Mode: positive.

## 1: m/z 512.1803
strong (>30%): 251.103 [C12H15N2O4+] 269.113 [C12H17N2O5+]
medium (5-30%): 120.081 [C8H10N+] 151.050 [C7H7N2O2+] 164.071 [C9H10NO2+] 182.081 [C9H12NO3+] 207.113 [C11H15N2O2+] 233.092 [C12H13N2O3+] 238.082 [C10H12N3O4+] 252.106 267.134 [C13H19N2O4+] 286.085 313.097 331.107 458.148 [C21H24N5O5S+] 467.160 [C20H27N4O7S+] 494.170 [C21H28N5O7S+] 512.181 [C21H30N5O8S+ precursor]
weak (<5%): 192.065 [C10H10NO3+] 268.076 295.086 [C12H15N4O3S+] 365.105 [C18H21O6S+]
-> Ion C21H30N5O8S+, likely [M+H]+ of C21H29N5O8S; structure open. (p = 0.81). RT = 0.7 min

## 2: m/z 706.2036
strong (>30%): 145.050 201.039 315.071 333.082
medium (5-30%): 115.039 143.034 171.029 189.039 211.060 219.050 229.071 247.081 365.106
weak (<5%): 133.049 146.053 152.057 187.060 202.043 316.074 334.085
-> By mass alone: 171.029 C7H7O5+, 145.050 C6H9O4+, 143.034 C6H7O4+, 115.039 C5H7O3+. No formula scored well. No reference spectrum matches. RT = 0.6 min

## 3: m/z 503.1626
strong (>30%): 110.060 [C6H8NO+] 176.071 [C10H10NO2+] 220.060 [C11H10NO4+] 238.071 [C11H12NO5+] 351.155
medium (5-30%): 132.102 [C6H14NO2+] 148.076 [C9H10NO+] 192.065 [C10H10NO3+] 198.112 [C10H16NO3+] 221.064 226.047 [C6H13NO6P+] 244.118 [C11H18NO5+] 261.144 [C11H21N2O5+] 299.091 305.149 [C16H21N2O4+] 307.165 [C16H23N2O4+] 317.102 [C13H20NO6P+•] 336.048 340.118 352.158 369.166 467.142 [C17H28N2O11P+]
-> Ion C17H32N2O13P+, likely [M+H]+ of C17H31N2O13P; structure open. (p = 0.70). RT = 1.0 min.
Ranked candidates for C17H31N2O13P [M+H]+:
- CC(C)CC(NC(=O)CCC(NCC(=O)C(O)C(O)C(O)COP(=O)(O)O)C(=O)O)C(=O)O (in silico) 0.08
- CCC(C)C(NC(=O)CCC(NCC(=O)C(O)C(O)C(O)COP(=O)(O)O)C(=O)O)C(=O)O (in silico) 0.04
- not listed 0.88

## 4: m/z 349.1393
strong (>30%): 136.062 171.077 [C7H11N2O3+] 188.070 [C11H10NO2+] 189.087 [C7H13N2O4+] 217.082 [C8H13N2O5+] 229.097 [C13H13N2O2+] 332.113 [C17H18NO6+]
medium (5-30%): 116.071 [C5H10NO2+] 130.065 [C9H8N+] 132.102 [C6H14NO2+] 137.065 144.066 [C6H10NO3+] 144.081 [C10H10N+] 156.081 [C11H10N+] 190.090 199.072 [C8H11N2O4+] 202.086 [C12H12NO2+] 218.086 258.112 [C15H16NO3+] 276.123 [C15H18NO4+] 331.130 [C17H19N2O5+] 349.141 [C17H21N2O6+ precursor]
-> Ion C17H21N2O6+, likely [M+H]+ of C17H20N2O6; structure open. (p = 0.75). RT = 1.0 min.
Ranked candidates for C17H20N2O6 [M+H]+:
- O=C(O)CCCC(NC(Cc1c[nH]c2ccccc12)C(=O)O)C(=O)O 0.26
- not listed 0.74

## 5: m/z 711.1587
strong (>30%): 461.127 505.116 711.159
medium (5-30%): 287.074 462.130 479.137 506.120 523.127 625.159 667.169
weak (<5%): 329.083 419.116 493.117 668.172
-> Losses from the precursor: CO2 to 667.169. Candidate ion formulas, none certain: C34H32ClN2O13+ (score 0.11, explains 95%). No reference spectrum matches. RT = 0.6 min

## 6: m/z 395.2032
strong (>30%): 311.160 [C15H23N2O5+]
medium (5-30%): 120.081 [C8H10N+] 129.102 [C6H13N2O+] 132.102 [C6H14NO2+] 215.139 [C10H19N2O3+] 233.150 [C10H21N2O4+] 312.163 341.171 [C16H25N2O6+] 359.181 [C16H27N2O7+] 377.192 [C16H29N2O8+]
weak (<5%): 110.060 136.076 140.071 184.061 [C8H10NO4+] 209.067 235.108 243.134 257.150 [C12H21N2O4+] 279.134 [C14H19N2O4+] 295.166 [C15H23N2O4+] 297.144 [C14H21N2O5+] 323.159 [C16H23N2O5+]
-> Ion C16H31N2O9+, likely [M+H]+ of C16H30N2O9; structure open. Class: Carboxylic acids and derivatives. (p = 0.85). RT = 0.6 min

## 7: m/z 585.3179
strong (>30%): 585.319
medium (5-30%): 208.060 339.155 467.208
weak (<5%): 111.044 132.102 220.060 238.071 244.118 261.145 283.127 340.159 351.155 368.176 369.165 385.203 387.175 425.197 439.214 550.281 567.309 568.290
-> By mass alone: 132.102 C6H14NO2+, 111.044 C6H7O2+. No formula scored well. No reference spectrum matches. RT = 1.0 min

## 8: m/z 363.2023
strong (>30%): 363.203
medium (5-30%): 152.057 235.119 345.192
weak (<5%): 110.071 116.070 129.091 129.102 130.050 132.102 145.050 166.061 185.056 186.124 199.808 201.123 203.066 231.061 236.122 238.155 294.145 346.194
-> Losses from the precursor: H2O to 345.192. By mass alone: 132.102 C6H14NO2+, 130.050 C5H8NO3+, 129.102 C6H13N2O+, 129.091 C7H13O2+, 116.070 C5H10NO2+, 110.071 C5H8N3+. No formula scored well. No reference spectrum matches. RT = 0.9 min

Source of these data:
MS platform: Q Exactive
Sample: run type: pooled QC; method: C18 reversed phase, positive mode DDA, Q Exactive
Title: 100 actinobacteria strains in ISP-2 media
